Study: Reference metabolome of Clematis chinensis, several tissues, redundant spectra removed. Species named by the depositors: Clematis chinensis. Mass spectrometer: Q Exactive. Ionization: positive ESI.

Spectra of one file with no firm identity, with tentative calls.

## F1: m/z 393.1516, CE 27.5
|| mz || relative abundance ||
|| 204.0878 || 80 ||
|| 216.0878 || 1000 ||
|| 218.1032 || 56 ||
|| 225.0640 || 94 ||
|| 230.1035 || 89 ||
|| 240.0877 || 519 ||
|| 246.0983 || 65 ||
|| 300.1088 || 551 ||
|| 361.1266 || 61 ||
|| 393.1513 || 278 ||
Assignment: [M+H]+ of C16H20N6O6; best candidate, uncertain: COC(=O)NC(C(=O)OC)C(O)Cc1c(C)nc2n(C)c3nc[nH]c3c(=O)n12. Likely class: Carboxylic acids and derivatives. Confidence 0.66.
Peaks:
m/z 300.1088 C14H14N5O3+ (loss of C2H7NO3)
m/z 361.1266 C15H17N6O5+ (loss of CH4O)
m/z 393.1513 precursor
Chance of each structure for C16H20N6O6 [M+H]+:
COC(=O)NC(C(=O)OC)C(O)Cc1c(C)nc2n(C)c3nc[nH]c3c(=O)n12: 0.66
COC(=O)NC(CC(O)c1c(C)nc2n(C)c3nc[nH]c3c(=O)n12)C(=O)OC (in silico): 0.03
something else: 0.31

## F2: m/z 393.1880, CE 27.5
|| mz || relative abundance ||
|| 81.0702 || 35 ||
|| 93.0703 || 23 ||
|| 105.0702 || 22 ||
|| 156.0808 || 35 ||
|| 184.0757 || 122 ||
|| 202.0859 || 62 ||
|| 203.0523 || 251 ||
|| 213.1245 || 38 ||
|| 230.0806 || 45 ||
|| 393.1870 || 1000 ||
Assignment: Mass differences fit C6H12O6 to 213.1245. By mass alone: 156.0808 C11H10N+, 105.0702 C8H9+, 93.0703 C7H9+, 81.0702 C6H9+.

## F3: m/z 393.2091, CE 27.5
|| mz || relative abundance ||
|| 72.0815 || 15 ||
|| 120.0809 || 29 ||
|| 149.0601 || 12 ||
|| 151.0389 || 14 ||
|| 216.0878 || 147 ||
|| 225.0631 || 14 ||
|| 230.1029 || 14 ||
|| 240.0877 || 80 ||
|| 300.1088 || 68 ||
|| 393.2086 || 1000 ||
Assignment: By mass alone: 120.0809 C8H10N+, 72.0815 C4H10N+.

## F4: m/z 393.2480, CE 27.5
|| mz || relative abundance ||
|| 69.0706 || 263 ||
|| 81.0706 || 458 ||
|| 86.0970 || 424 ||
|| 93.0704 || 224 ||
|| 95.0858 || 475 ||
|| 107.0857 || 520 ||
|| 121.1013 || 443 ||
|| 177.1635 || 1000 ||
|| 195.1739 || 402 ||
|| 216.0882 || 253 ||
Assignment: By mass alone: 121.1013 C9H13+, 107.0857 C8H11+, 95.0858 C7H11+, 93.0704 C7H9+, 86.0970 C5H12N+, 81.0706 C6H9+, 69.0706 C5H9+.

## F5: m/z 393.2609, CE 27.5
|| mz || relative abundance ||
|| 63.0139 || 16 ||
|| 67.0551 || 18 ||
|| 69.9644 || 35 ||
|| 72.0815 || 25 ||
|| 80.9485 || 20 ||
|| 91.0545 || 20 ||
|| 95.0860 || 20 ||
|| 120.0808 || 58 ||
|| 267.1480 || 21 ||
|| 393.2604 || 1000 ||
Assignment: By mass alone: 120.0808 C8H10N+, 95.0860 C7H11+, 91.0545 C7H7+, 72.0815 C4H10N+, 67.0551 C5H7+.

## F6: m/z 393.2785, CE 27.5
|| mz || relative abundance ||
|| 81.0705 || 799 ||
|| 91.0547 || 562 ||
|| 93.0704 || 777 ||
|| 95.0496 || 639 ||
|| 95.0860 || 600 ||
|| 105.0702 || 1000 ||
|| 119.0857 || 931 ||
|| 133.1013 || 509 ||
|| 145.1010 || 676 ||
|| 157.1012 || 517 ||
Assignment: Likely formula C27H36O2 ([M+H]+, ion C27H37O2+). Confidence 0.73.
Peaks:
m/z 81.0705 C6H9+
m/z 91.0547 C7H7+
m/z 93.0704 C7H9+
m/z 95.0496 C6H7O+
m/z 95.0860 C7H11+
m/z 105.0702 C8H9+
m/z 119.0857 C9H11+
m/z 133.1013 C10H13+
m/z 145.1010 C11H13+
m/z 157.1012 C12H13+
Chance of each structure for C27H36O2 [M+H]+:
3-hydroxy-10'-apo-alpha-carotenal, CC(C=CC=O)=CC=CC=C(C)C=CC=C(C)C=CC1C(C)=CC(O)CC1(C)C: 0.37
something else: 0.63

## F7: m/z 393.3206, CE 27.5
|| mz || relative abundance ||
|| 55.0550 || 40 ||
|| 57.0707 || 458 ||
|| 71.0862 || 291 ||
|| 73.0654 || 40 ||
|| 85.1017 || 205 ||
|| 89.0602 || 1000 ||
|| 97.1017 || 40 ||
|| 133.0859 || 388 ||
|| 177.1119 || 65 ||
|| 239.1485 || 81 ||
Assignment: Likely 2-[2-[2-[2-(2-undecoxyethoxy)ethoxy]ethoxy]ethoxy]ethanol, CCCCCCCCCCCOCCOCCOCCOCCOCCO or a close isomer (C21H44O6, [M+H]+). Confidence 0.70.
Peaks:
m/z 55.0550 C4H7+
m/z 57.0707 C4H9+
m/z 71.0862 C5H11+
m/z 73.0654 C4H9O+
m/z 85.1017 C6H13+
m/z 97.1017 C7H13+
m/z 239.1485 C10H23O6+ (loss of C11H22)
Chance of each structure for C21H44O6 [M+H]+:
2-[2-[2-[2-(2-undecoxyethoxy)ethoxy]ethoxy]ethoxy]ethanol, CCCCCCCCCCCOCCOCCOCCOCCOCCO: 0.70
something else: 0.30

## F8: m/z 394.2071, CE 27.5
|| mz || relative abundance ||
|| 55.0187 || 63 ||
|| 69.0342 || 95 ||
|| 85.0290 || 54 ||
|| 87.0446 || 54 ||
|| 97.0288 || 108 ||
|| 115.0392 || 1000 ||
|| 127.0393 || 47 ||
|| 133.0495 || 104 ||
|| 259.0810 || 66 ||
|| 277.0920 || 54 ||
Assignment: Ion formula probably C17H32NO9+. Confidence 0.79.
Peaks:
m/z 55.0187 C3H3O+
m/z 69.0342 C4H5O+
m/z 85.0290 C4H5O2+
m/z 87.0446 C4H7O2+
m/z 97.0288 C5H5O2+
m/z 115.0392 C5H7O3+
m/z 127.0393 C6H7O3+
m/z 133.0495 C5H9O4+
m/z 277.0920 C11H17O8+ (loss of C6H15NO)

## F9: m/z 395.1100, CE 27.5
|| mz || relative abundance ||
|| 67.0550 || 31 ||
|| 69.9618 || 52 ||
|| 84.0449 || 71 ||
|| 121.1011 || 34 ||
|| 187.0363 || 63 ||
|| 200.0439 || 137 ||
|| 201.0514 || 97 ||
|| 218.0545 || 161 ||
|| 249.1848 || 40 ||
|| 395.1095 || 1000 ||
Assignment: Ion formula probably C20H20NaO7+. Confidence 0.86.
Peaks:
m/z 67.0550 C5H7+
m/z 121.1011 C9H13+
m/z 187.0363 C9H8NaO3+
m/z 200.0439 C10H9NaO3+•
m/z 218.0545 C10H11NaO4+•
m/z 395.1095 precursor

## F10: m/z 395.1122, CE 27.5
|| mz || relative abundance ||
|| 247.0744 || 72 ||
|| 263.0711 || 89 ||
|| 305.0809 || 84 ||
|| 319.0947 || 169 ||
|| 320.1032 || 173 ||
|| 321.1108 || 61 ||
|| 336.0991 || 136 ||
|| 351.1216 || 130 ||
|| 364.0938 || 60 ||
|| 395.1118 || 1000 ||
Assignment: Tentatively Justicidin A, COc1cc2c(OC)c3c(c(-c4ccc5c(c4)OCO5)c2cc1OC)C(=O)OC3 or a related isomer (C22H18O7, [M+H]+). Likely class: Arylnaphthalene lignans. Confidence 0.51.
Peaks:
m/z 263.0711 C17H11O3+ (loss of C5H8O4)
m/z 305.0809 C19H13O4+ (loss of C3H6O3)
m/z 320.1032 C20H16O4+•
m/z 336.0991 C20H16O5+•
m/z 351.1216 C21H19O5+ (loss of CO2)
m/z 364.0938 C21H16O6+•
m/z 395.1118 precursor
Chance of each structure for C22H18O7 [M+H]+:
Justicidin A, COc1cc2c(OC)c3c(c(-c4ccc5c(c4)OCO5)c2cc1OC)C(=O)OC3: 0.22
Justicidin C, COc1cc2c(OC)c3c(c(-c4ccc5c(c4)OCO5)c2cc1OC)COC3=O: 0.05
COc1cc2cc3c(c(-c4ccc5c(c4)OCO5)c2c(OC)c1OC)C(=O)OC3: 0.05
COc1cc2c(-c3ccc4c(c3)OCO4)c3c(cc2c(OC)c1OC)C(=O)OC3: 0.04
Chaihunaphthone, COc1cc2cc3c(c(-c4ccc5c(c4)OCO5)c2c(OC)c1OC)COC3=O: 0.04
something else: 0.60

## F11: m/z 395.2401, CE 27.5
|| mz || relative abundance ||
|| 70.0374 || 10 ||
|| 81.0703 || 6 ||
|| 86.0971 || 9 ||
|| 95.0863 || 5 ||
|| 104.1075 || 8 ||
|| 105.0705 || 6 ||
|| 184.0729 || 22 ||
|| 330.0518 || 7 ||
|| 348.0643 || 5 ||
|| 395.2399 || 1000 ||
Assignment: By mass alone: 105.0705 C8H9+, 104.1075 C5H14NO+, 95.0863 C7H11+, 86.0971 C5H12N+, 81.0703 C6H9+.

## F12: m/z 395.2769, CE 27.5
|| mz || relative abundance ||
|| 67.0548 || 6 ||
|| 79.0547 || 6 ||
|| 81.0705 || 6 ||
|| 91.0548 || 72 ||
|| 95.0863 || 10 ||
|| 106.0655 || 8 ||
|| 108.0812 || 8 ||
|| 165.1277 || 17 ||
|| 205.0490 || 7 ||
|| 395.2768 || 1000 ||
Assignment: By mass alone: 165.1277 C11H17O+, 108.0812 C7H10N+, 106.0655 C7H8N+, 95.0863 C7H11+, 91.0548 C7H7+, 81.0705 C6H9+, 79.0547 C6H7+, 67.0548 C5H7+. Ranked ion formulas (unconfirmed): C21H40NaO5+ 0.09.

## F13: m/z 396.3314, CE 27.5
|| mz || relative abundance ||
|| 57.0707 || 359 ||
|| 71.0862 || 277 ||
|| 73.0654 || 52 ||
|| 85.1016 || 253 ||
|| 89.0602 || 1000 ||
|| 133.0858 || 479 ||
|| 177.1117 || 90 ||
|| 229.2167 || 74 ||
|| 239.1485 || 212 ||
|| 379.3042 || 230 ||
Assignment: Tentatively 2-[2-[2-[2-(2-decoxyethoxy)ethoxy]ethoxy]ethoxy]ethanol, CCCCCCCCCCOCCOCCOCCOCCOCCO or a related isomer (C20H42O6, [M+NH4]+). Likely class: Organooxygen compounds. Confidence 0.53.
Peaks:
m/z 57.0707 C4H9+
m/z 71.0862 C5H11+
m/z 73.0654 C4H9O+
m/z 85.1016 C6H13+
m/z 89.0602 C4H9O2+
m/z 133.0858 C6H13O3+
m/z 177.1117 C8H17O4+
m/z 239.1485 C10H23O6+ (loss of C10H23N)
m/z 379.3042 C20H43O6+ (loss of NH3)
Chance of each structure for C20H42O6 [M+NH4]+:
2-[2-[2-[2-(2-decoxyethoxy)ethoxy]ethoxy]ethoxy]ethanol, CCCCCCCCCCOCCOCCOCCOCCOCCO: 0.53
CCCCC(C)CCCCOCCOCCOCCOCCOCCO: 0.06
CCCCCCC(C)CCOCCOCCOCCOCCOCCO: 0.05
CC(C)CCCCCCCOCCOCCOCCOCCOCCO: 0.04
CCCCCC(C)CCCOCCOCCOCCOCCOCCO: 0.04
something else: 0.28

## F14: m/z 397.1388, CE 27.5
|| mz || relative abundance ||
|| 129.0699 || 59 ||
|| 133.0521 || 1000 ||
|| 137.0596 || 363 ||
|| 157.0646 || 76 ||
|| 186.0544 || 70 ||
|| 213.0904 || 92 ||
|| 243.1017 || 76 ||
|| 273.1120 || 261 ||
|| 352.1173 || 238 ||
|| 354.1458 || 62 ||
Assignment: Ion formula probably C21H21N2O6+. Confidence 0.59.
Peaks:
m/z 129.0699 C10H9+
m/z 133.0521 C8H7NO+•
m/z 137.0596 C8H9O2+
m/z 157.0646 C11H9O+
m/z 186.0544 C11H8NO2+
m/z 213.0904 C14H13O2+ (loss of C7H8N2O4)
m/z 243.1017 C15H15O3+ (loss of C6H6N2O3)
m/z 273.1120 C16H17O4+ (loss of C5H4N2O2)
m/z 352.1173 C20H18NO5+ (loss of CH3NO)

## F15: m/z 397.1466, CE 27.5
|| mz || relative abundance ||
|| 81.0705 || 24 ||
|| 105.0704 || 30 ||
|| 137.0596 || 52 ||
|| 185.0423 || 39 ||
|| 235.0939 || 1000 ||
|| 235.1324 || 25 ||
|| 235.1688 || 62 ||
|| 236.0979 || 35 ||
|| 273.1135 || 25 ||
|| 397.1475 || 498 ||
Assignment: Likely formula C19H24O9 ([M+H]+, ion C19H25O9+). Some main peaks are unassigned, so the spectrum may be mixed.

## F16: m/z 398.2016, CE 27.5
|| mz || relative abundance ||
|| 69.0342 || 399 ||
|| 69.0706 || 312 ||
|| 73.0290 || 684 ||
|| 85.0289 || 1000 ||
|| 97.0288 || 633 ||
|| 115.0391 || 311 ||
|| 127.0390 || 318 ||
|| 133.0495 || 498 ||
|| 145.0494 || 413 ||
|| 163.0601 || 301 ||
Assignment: Tentatively C=C(C)CCOC1OC(COC2OCC(O)C(O)C2O)C(O)C(O)C1O or a related isomer (C16H28O10, [M+NH4]+). Confidence 0.52.
Peaks:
m/z 69.0342 C4H5O+
m/z 69.0706 C5H9+
m/z 73.0290 C3H5O2+
m/z 85.0289 C4H5O2+
m/z 97.0288 C5H5O2+
m/z 115.0391 C5H7O3+
m/z 127.0390 C6H7O3+
m/z 133.0495 C5H9O4+
m/z 145.0494 C6H9O4+
m/z 163.0601 C6H11O5+

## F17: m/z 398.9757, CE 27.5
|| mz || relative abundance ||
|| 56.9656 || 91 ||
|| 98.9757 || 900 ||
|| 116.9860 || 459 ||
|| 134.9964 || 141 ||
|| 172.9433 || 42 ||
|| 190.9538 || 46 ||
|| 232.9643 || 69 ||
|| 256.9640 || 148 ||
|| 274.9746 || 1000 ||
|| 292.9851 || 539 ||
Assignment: Likely inorganic or metal-containing ion. Confidence 0.80.

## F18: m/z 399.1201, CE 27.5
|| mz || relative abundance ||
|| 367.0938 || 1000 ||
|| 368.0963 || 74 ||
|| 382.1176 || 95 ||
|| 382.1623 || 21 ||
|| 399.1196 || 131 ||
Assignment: Mass differences fit CH4O to 367.0938. Ranked ion formulas (unconfirmed): C21H23N2O2S2+ 0.09.

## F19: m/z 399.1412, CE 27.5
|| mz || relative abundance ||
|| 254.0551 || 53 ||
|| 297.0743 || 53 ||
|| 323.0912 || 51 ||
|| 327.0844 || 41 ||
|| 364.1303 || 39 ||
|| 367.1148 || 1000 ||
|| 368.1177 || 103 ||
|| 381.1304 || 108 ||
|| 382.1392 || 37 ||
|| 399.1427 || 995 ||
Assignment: Likely formula C20H24O7 ([M+Na]+, ion C20H24NaO7+). Confidence 0.86.
Peaks:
m/z 297.0743 C15H14NaO5+ (loss of C5H10O2)
m/z 327.0844 C16H16NaO6+ (loss of C4H8O)
m/z 367.1148 C19H20NaO6+ (loss of CH4O)
m/z 381.1304 C20H22NaO6+ (loss of H2O)
m/z 399.1427 precursor
Chance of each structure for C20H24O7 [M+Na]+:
COc1cc2oc(C)cc(=O)c2c2c1CC(C)C1(O2)OC(C)CC(O)C1O: 0.05
COc1cc(O)c2c(c1)C=CCC(O)C(O)C(=O)C=CC(C)C(C)OC2=O: 0.05
something else: 0.90

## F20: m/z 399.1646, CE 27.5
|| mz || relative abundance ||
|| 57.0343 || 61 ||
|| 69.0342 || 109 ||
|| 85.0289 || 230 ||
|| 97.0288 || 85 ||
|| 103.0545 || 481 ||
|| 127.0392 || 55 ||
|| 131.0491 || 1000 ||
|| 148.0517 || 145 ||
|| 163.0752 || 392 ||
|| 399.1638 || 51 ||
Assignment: Tentatively COc1cc(C=CCO)ccc1OC(CO)COC1OC(CO)C(O)C(O)C1O or a related isomer (C19H28O10, [M+H-H2O]+). Confidence 0.50.
Peaks:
m/z 57.0343 C3H5O+
m/z 69.0342 C4H5O+
m/z 85.0289 C4H5O2+
m/z 97.0288 C5H5O2+
m/z 103.0545 C8H7+
m/z 127.0392 C6H7O3+
m/z 131.0491 C9H7O+
m/z 148.0517 C9H8O2+•
m/z 163.0752 C10H11O2+
m/z 399.1638 precursor
Chance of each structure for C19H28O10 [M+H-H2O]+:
COc1cc(C=CCO)ccc1OC(CO)COC1OC(CO)C(O)C(O)C1O: 0.14
COc1cc(C=CCOC(CO)COC2OC(CO)C(O)C(O)C2O)ccc1O: 0.04
something else: 0.82

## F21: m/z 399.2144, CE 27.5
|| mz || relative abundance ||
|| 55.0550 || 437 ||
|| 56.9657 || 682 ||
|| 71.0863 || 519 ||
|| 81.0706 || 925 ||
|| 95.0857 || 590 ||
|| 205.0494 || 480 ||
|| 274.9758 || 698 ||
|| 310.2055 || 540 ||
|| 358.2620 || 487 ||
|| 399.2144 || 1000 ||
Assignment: Ion formula probably C22H32NaO5+. Confidence 0.67.
Peaks:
m/z 55.0550 C4H7+
m/z 71.0863 C5H11+
m/z 81.0706 C6H9+
m/z 95.0857 C7H11+
m/z 205.0494 C11H9O4+ (loss of C11H23NaO)
m/z 399.2144 precursor

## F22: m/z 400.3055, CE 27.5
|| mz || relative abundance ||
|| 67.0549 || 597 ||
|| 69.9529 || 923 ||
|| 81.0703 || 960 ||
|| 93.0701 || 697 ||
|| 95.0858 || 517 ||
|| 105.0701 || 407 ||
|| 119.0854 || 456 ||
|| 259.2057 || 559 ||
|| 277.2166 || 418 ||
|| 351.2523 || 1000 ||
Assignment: Likely formula C22H38O5 ([M+NH4]+, ion C22H42NO5+). Confidence 0.72.
Peaks:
m/z 67.0549 C5H7+
m/z 81.0703 C6H9+
m/z 93.0701 C7H9+
m/z 95.0858 C7H11+
m/z 105.0701 C8H9+
m/z 119.0854 C9H11+
m/z 351.2523 C21H35O4+ (loss of CH7NO)

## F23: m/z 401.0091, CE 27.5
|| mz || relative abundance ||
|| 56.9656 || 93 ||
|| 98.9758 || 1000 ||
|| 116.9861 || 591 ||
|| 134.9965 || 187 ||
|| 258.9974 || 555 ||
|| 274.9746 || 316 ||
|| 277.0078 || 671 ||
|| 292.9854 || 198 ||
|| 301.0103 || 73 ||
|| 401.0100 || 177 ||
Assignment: Likely calcium adduct ion: CaC13H15NO9S+. Confidence 0.72.

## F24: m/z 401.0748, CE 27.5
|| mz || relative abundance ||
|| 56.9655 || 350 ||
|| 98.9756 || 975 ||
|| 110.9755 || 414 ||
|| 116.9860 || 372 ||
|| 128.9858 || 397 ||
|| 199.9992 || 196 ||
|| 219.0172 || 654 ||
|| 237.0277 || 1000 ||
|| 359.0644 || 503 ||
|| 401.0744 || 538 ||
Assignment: Likely calcium adduct ion: CaC15H21O10+. Confidence 0.75.

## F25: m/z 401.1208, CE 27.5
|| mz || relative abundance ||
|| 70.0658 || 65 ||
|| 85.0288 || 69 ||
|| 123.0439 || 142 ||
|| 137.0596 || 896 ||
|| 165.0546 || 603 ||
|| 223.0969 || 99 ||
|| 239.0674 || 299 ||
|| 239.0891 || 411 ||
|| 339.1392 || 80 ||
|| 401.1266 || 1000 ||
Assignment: Mass differences fit C6H10O5 to 239.0674. By mass alone: 85.0288 C4H5O2+, 70.0658 C4H8N+.

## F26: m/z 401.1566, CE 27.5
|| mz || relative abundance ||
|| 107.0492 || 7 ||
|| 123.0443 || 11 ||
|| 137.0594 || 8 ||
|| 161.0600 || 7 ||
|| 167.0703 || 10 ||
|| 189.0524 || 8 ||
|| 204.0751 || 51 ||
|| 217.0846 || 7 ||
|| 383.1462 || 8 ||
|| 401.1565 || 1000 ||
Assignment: Likely formula C20H26O7 ([M+Na]+, ion C20H26NaO7+). Confidence 0.87.
Peaks:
m/z 107.0492 C7H7O+
m/z 123.0443 C7H7O2+
m/z 137.0594 C8H9O2+
m/z 161.0600 C10H9O2+
m/z 167.0703 C9H11O3+
m/z 189.0524 C9H10NaO3+
m/z 204.0751 C10H13NaO3+•
m/z 217.0846 C11H14NaO3+ (loss of C9H12O4)
m/z 383.1462 C20H24NaO6+ (loss of H2O)
m/z 401.1565 precursor
Chance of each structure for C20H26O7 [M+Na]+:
4,7,9,9'-Tetrahydroxy-3,3'-dimethoxy-8-O-4'-neolignan, COc1cc(C(O)C(CO)Oc2ccc(CCCO)cc2OC)ccc1O: 0.34
something else: 0.66

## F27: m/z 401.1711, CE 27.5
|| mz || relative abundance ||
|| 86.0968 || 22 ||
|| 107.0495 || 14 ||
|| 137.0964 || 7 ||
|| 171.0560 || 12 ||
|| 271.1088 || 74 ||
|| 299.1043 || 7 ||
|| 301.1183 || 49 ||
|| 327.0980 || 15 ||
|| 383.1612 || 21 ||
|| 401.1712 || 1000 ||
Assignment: Ion formula probably C21H25N2O6+. Confidence 0.79.
Peaks:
m/z 86.0968 C5H12N+
m/z 107.0495 C7H7O+
m/z 137.0964 C9H13O+
m/z 171.0560 C10H7N2O+
m/z 271.1088 C15H15N2O3+ (loss of C6H10O3)
m/z 299.1043 C16H15N2O4+ (loss of C5H10O2)
m/z 301.1183 C16H17N2O4+ (loss of C5H8O2)
m/z 327.0980 C17H15N2O5+ (loss of C4H10O)
m/z 383.1612 C21H23N2O5+ (loss of H2O)
m/z 401.1712 precursor

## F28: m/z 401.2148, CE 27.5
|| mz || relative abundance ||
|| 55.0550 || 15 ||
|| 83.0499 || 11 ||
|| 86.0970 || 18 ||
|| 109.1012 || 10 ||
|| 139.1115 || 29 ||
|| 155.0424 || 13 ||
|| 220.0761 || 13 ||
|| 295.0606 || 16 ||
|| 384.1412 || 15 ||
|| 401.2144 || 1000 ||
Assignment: By mass alone: 109.1012 C8H13+, 86.0970 C5H12N+, 83.0499 C5H7O+, 55.0550 C4H7+.

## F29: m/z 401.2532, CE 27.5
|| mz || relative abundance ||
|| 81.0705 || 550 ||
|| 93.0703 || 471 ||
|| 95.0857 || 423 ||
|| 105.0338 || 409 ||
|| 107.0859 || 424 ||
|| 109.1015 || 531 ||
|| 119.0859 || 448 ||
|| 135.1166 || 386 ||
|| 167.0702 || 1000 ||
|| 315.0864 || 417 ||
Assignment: By mass alone: 135.1166 C10H15+, 119.0859 C9H11+, 109.1015 C8H13+, 107.0859 C8H11+, 95.0857 C7H11+, 93.0703 C7H9+, 81.0705 C6H9+.

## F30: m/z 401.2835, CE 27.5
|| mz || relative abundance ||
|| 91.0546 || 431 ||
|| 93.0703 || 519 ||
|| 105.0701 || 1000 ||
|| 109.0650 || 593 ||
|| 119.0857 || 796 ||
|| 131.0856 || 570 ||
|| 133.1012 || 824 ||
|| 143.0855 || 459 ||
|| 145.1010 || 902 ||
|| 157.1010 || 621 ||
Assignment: Ranked ion formulas (unconfirmed): C29H37O+ 0.88. Under C29H37O+: fragment formulas: 157.1010 C12H13+, 145.1010 C11H13+, 143.0855 C11H11+, 133.1012 C10H13+, 131.0856 C10H11+, 119.0857 C9H11+, 109.0650 C7H9O+, 105.0701 C8H9+, 93.0703 C7H9+, 91.0546 C7H7+.

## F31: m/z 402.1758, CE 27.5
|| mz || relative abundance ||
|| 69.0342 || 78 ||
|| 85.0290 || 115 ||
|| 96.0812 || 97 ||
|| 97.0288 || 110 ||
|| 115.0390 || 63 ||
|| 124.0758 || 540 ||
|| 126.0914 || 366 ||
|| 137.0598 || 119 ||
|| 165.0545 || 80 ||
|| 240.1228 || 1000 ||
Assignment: Likely formula C18H27NO9 ([M+H]+, ion C18H28NO9+). Confidence 0.84.
Peaks:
m/z 69.0342 C4H5O+
m/z 85.0290 C4H5O2+
m/z 96.0812 C6H10N+
m/z 97.0288 C5H5O2+
m/z 115.0390 C5H7O3+
m/z 124.0758 C7H10NO+
m/z 126.0914 C7H12NO+
m/z 137.0598 C8H9O2+
m/z 165.0545 C9H9O3+
m/z 240.1228 C12H18NO4+ (loss of C6H10O5)

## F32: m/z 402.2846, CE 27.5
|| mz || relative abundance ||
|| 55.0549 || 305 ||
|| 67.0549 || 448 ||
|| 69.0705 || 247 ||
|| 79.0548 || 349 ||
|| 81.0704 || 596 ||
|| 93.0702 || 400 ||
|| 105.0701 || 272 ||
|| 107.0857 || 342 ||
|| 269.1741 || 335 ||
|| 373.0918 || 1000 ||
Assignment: Likely formula C21H36O6 ([M+NH4]+, ion C21H40NO6+). Confidence 0.94.
Peaks:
m/z 55.0549 C4H7+
m/z 67.0549 C5H7+
m/z 69.0705 C5H9+
m/z 79.0548 C6H7+
m/z 81.0704 C6H9+
m/z 93.0702 C7H9+
m/z 105.0701 C8H9+
m/z 107.0857 C8H11+
m/z 269.1741 C15H25O4+ (loss of C6H15NO2)

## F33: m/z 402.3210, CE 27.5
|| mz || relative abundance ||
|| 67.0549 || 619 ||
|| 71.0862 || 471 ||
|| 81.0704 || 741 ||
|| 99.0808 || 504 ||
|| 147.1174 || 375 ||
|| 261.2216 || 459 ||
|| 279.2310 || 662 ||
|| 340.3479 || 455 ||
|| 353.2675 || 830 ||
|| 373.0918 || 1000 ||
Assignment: Ion formula probably C22H44NO5+. Confidence 0.56.
Peaks:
m/z 67.0549 C5H7+
m/z 71.0862 C5H11+
m/z 81.0704 C6H9+
m/z 99.0808 C6H11O+
m/z 147.1174 C11H15+
m/z 353.2675 C21H37O4+ (loss of CH7NO)

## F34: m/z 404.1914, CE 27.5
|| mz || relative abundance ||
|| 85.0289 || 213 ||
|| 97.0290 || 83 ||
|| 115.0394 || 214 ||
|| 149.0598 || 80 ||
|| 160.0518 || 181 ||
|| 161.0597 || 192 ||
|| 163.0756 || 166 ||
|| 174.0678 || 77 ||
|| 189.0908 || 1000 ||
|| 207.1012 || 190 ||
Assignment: Ion formula probably C18H30NO9+. Confidence 0.61.
Peaks:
m/z 85.0289 C4H5O2+
m/z 97.0290 C5H5O2+
m/z 115.0394 C5H7O3+
m/z 149.0598 C9H9O2+
m/z 160.0518 C10H8O2+•
m/z 161.0597 C10H9O2+
m/z 163.0756 C10H11O2+
m/z 189.0908 C12H13O2+
m/z 207.1012 C12H15O3+ (loss of C6H15NO6)
Chance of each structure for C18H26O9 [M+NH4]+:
CCCC=C1OC(=O)C2=C1C(O)C(OC1OC(CO)C(O)C(O)C1O)CC2: 0.15
OCC1OC(OC2COC(Cc3ccccc3)C(O)C2O)C(O)C(O)C1O: 0.05
something else: 0.80
